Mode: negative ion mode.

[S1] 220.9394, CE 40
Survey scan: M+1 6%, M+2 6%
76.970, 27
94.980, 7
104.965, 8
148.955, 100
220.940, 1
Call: Likely inorganic or metal-containing ion. Elutes at 414 s.

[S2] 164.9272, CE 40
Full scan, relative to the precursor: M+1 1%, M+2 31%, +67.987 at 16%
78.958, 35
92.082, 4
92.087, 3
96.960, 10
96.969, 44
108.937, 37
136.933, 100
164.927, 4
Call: Likely inorganic or metal-containing ion. Elutes at 416 s.

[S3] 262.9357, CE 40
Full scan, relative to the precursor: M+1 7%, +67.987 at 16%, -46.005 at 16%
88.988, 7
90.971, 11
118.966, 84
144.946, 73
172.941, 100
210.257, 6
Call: Likely inorganic or metal-containing ion. Elutes at 416 s.

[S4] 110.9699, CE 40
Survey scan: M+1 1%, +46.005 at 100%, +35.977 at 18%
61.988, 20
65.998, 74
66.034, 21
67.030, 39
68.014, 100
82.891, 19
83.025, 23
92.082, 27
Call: No confident match or formula. Elutes at 413 s.

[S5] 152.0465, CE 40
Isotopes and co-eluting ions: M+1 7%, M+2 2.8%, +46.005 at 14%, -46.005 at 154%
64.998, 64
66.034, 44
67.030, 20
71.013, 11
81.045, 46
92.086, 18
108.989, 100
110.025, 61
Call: Tentative composition C6H6N3O2-. Much of the strong signal is not assigned to this ion. Elutes at 415 s.

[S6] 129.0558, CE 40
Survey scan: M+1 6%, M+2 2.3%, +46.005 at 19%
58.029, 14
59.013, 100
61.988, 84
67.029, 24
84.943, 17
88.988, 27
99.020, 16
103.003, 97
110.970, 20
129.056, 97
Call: Ion formula C6H9O3-; adduct and structure open. A better scan would help confirm this. Much of the strong signal is not assigned to this ion. Elutes at 416 s.

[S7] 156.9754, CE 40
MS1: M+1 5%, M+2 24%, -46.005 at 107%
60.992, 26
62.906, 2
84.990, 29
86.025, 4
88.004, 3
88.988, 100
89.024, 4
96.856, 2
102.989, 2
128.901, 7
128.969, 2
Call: Probably not a sample metabolite as such: magnesium adduct ion, MgC5H2O3Na-. Elutes at 414 s.

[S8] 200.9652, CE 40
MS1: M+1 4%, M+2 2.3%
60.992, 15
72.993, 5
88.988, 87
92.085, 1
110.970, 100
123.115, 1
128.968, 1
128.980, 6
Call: Likely inorganic or metal-containing ion. Elutes at 414 s.

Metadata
Source: Canis lupus familiaris
Instrument: Thermo Q Exactive Orbitrap
This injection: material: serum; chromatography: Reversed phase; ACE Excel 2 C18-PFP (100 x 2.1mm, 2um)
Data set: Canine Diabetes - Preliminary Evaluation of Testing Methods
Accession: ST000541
